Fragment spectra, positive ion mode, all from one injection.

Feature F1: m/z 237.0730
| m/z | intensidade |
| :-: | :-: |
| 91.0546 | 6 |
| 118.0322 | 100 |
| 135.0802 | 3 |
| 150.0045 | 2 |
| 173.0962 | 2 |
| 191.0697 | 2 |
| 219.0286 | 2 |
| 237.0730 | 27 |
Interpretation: Ranked ion formulas (unconfirmed): C8H17N2O2S2+ (61% of fragment height). The first would be C8H16N2O2S2 as [M+H]+. If C8H17N2O2S2+: fragments: 118.0322 C4H8NOS+, 91.0546 C7H7+. Retention 3.1 min.

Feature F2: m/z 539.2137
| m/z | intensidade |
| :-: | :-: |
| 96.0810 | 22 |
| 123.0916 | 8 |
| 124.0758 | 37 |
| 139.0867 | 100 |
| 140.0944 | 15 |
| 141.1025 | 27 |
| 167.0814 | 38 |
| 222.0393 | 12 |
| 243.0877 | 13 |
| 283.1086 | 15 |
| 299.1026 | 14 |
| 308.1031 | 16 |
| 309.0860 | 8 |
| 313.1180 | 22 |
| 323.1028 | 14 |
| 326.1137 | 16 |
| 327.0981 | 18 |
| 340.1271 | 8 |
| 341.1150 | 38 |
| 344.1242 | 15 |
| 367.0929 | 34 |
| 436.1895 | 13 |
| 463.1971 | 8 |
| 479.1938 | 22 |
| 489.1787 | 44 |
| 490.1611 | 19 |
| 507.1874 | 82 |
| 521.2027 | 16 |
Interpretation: C27H31N4O8+; most likely C27H30N4O8 as [M+H]+. No structure assigned. Retention 5.2 min.
Fragment ions: 521.2027: C27H29N4O7+ loss of H2O; 507.1874: C26H27N4O7+ loss of CH4O; 490.1611: C26H24N3O7+ loss of CH7NO; 489.1787: C26H25N4O6+ loss of CH6O2; 479.1938: C25H27N4O6+ loss of C2H4O2; 463.1971: C25H27N4O5+ loss of C2H4O3; 367.0929: C19H15N2O6+; 344.1242: C17H18N3O5+; 341.1150: C21H15N3O2+•; 327.0981: C17H15N2O5+; 326.1137: C17H16N3O4+; 323.1028: C18H15N2O4+; 313.1180: C17H17N2O4+; 308.1031: C17H14N3O3+; 299.1026: C16H15N2O4+; 283.1086: C16H15N2O3+; 243.0877: C12H11N4O2+; 222.0393: C10H8NO5+; 167.0814: C8H11N2O2+; 141.1025: C7H13N2O+; 139.0867: C7H11N2O+; 124.0758: C7H10NO+; 123.0916: C7H11N2+; 96.0810: C6H10N+

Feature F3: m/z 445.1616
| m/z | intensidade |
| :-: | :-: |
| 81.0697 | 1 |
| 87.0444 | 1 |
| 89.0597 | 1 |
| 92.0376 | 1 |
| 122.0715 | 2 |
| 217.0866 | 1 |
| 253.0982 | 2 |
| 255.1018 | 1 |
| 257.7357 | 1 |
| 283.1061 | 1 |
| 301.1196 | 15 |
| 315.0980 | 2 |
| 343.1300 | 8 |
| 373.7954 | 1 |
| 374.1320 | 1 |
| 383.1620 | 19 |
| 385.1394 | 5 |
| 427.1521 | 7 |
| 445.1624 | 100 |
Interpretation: Reads as metal adduct ion. Retention 3.6 min.

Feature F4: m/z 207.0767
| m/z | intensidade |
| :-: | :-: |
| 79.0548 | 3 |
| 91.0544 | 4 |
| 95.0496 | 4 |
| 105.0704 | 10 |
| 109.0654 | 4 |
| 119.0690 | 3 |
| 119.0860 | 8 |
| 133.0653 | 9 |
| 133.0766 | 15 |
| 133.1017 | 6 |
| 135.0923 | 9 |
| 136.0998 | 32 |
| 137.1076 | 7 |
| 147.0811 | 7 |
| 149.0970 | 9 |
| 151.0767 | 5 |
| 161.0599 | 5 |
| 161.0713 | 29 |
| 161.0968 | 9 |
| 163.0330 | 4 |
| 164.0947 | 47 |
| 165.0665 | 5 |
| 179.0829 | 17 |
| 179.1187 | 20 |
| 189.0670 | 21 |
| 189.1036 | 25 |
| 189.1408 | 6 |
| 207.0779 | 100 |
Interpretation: The ion is C10H11N2O3+. This ion alone may not settle the call. Retention 3.0 min.

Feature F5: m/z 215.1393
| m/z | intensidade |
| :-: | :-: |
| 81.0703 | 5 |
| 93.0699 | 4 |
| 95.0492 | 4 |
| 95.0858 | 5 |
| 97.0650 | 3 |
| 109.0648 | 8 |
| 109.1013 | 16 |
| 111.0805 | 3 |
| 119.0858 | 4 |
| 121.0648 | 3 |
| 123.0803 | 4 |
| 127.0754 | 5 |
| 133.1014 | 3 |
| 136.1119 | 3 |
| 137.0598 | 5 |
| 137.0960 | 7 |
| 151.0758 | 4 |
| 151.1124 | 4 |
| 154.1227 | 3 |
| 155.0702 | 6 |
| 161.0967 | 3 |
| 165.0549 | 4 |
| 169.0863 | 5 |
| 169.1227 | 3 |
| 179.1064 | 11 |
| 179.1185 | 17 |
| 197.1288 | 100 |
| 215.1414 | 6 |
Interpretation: [M+H]+ of C10H18N2O3; a weak lead is Dethiobiotin, CC1NC(=O)NC1CCCCCC(=O)O or something close to it. Retention 4.3 min.
Fragment ions: 215.1414: C10H19N2O3+ precursor; 197.1288: C10H17N2O2+ loss of H2O; 179.1185: C10H15N2O+ loss of 2 H2O; 169.0863: C9H13O3+ loss of CH6N2; 155.0702: C8H11O3+ loss of C2H8N2; 137.0960: C9H13O+ loss of CH6N2O2; 137.0598: C8H9O2+ loss of C2H10N2O; 127.0754: C7H11O2+ loss of C3H8N2O; 119.0858: C9H11+ loss of CH8N2O3; 109.1013: C8H13+; 109.0648: C7H9O+; 95.0858: C7H11+; 95.0492: C6H7O+; 93.0699: C7H9+; 81.0703: C6H9+
Possible structures for C10H18N2O3 [M+H]+ (probability): Dethiobiotin, CC1NC(=O)NC1CCCCCC(=O)O: 25%; other: 75%

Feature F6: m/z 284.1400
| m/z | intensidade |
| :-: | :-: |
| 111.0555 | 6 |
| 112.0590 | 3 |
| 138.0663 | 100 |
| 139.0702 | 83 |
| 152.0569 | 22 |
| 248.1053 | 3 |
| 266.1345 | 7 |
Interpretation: By mass alone: 138.0663 C6H8N3O+, 111.0555 C5H7N2O+. Retention 1.0 min.

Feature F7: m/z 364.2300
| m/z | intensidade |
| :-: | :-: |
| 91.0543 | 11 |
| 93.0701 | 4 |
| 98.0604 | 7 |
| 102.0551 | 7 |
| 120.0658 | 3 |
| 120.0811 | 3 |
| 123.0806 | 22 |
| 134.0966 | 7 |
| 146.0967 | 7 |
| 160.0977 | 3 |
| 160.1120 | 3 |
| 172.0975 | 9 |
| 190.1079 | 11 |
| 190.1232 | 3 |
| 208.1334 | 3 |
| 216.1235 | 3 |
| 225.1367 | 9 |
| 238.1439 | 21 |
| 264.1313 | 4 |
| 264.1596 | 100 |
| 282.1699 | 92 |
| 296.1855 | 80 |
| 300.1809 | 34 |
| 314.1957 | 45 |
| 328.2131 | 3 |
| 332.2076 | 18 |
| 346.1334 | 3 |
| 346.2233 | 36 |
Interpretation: By mass alone: 146.0967 C10H12N+, 134.0966 C9H12N+, 123.0806 C8H11O+, 102.0551 C4H8NO2+, 98.0604 C5H8NO+, 91.0543 C7H7+. Retention 3.0 min.

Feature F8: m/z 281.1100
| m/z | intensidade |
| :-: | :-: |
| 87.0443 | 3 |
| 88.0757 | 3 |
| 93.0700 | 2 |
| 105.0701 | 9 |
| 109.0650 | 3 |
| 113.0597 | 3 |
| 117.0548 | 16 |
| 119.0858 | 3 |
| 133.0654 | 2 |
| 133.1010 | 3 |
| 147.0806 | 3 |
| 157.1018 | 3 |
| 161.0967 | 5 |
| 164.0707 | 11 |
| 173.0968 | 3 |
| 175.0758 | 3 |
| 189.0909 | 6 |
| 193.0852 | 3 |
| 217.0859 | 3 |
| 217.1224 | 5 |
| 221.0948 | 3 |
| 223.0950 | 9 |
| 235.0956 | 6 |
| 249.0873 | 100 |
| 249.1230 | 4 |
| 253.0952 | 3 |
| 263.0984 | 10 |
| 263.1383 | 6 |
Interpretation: Losses from the precursor: H2O to 263.0984. By mass alone: 117.0548 C5H9O3+. Retention 3.4 min.

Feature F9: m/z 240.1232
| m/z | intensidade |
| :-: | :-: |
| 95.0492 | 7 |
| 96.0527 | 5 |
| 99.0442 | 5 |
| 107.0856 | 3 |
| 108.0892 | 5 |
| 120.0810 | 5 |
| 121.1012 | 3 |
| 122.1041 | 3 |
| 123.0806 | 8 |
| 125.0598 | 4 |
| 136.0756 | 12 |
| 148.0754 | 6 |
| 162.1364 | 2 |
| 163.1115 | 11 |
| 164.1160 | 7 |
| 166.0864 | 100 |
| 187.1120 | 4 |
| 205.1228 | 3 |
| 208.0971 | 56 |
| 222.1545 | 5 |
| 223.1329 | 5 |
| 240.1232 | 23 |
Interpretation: C12H18NO4+; most likely C12H17NO4 as [M+H]+. No structure assigned. Retention 6.0 min.
Fragment ions: 240.1232: C12H18NO4+ precursor; 208.0971: C11H14NO3+ loss of CH4O; 166.0864: C9H12NO2+ loss of C3H6O2; 163.1115: C11H15O+ loss of CH3NO3; 148.0754: C9H10NO+ loss of C3H8O3; 136.0756: C8H10NO+; 125.0598: C7H9O2+; 123.0806: C8H11O+; 120.0810: C8H10N+; 99.0442: C5H7O2+; 95.0492: C6H7O+

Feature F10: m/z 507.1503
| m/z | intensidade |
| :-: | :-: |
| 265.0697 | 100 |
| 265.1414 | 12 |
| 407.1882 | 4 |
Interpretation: [2M+Na]+ of C12H10N4O2; probably lumichrome, Cc1cc2nc3[nH]c(=O)[nH]c(=O)c3nc2cc1C or a near isomer. This ion alone may not settle the call. Retention 5.3 min.
Fragment ions: 265.0697: C12H10N4NaO2+

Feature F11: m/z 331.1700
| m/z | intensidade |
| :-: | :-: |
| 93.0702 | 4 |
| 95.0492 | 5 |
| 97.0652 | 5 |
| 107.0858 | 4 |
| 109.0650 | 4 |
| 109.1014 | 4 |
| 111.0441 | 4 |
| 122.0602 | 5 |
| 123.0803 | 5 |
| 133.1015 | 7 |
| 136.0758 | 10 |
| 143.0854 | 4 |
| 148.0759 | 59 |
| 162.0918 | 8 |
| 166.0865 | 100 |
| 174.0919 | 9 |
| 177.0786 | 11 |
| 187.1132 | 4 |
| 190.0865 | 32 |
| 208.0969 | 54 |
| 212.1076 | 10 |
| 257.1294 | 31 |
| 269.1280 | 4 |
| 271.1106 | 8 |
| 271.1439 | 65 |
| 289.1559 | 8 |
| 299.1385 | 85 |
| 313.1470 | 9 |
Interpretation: Possibly a dimer of the ion at 166.0865. By mass alone: 136.0758 C8H10NO+, 133.1015 C10H13+. Retention 6.0 min.

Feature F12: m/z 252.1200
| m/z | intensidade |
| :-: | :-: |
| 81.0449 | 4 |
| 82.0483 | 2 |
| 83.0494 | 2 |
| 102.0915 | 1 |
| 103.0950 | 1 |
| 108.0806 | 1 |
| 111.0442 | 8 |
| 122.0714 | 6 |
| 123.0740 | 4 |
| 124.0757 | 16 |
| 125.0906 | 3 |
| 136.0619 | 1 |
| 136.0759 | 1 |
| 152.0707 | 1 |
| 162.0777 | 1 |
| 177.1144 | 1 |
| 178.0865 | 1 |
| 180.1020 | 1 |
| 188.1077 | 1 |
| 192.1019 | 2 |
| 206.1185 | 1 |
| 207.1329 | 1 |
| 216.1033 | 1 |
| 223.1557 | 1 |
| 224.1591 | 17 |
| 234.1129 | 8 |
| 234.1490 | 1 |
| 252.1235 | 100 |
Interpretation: By mass alone: 162.0777 C7H8N5+, 136.0619 C5H6N5+, 124.0757 C7H10NO+, 111.0442 C6H7O2+, 108.0806 C7H10N+, 102.0915 C5H12NO+, 83.0494 C5H7O+. Retention 0.7 min.

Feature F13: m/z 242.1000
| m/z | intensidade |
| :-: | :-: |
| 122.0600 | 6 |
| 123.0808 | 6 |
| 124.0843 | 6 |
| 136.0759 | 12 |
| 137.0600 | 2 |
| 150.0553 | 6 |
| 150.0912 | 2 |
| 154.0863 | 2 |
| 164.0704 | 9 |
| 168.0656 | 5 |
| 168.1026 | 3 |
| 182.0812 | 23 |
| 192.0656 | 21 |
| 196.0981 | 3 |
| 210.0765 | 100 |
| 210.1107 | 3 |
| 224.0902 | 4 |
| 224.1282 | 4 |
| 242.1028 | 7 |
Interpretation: By mass alone: 168.0656 C8H10NO3+. Retention 3.8 min.

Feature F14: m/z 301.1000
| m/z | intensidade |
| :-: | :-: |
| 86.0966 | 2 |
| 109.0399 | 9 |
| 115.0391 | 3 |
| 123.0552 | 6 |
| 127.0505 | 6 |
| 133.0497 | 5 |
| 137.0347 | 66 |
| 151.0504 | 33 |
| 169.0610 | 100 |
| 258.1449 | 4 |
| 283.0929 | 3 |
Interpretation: By mass alone: 133.0497 C5H9O4+, 127.0505 C5H7N2O2+, 123.0552 C6H7N2O+, 109.0399 C5H5N2O+. Retention 1.0 min.

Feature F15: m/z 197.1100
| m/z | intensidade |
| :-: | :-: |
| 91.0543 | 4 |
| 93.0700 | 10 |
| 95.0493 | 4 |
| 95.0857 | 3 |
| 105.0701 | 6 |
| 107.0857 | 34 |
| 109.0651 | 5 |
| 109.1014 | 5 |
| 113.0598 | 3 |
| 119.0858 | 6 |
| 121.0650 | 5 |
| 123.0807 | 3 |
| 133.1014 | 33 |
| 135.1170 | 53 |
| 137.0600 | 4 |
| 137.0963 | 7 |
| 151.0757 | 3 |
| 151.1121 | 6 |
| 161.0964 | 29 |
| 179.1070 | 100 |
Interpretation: By mass alone: 135.1170 C10H15+, 133.1014 C10H13+, 119.0858 C9H11+, 107.0857 C8H11+, 105.0701 C8H9+, 93.0700 C7H9+. Retention 5.0 min.

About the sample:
Sample origin: Pseudo-nitzschia galaxiae
Acquired on: Q-Exactive
Study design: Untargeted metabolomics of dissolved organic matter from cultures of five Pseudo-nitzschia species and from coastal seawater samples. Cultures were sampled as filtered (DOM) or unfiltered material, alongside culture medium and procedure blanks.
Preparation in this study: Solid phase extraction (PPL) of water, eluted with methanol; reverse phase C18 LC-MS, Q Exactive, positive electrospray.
Material: culture dissolved organic matter
Extract: filtered (DOM)
Project: Pseudonitzschia Metabolomes
Accession: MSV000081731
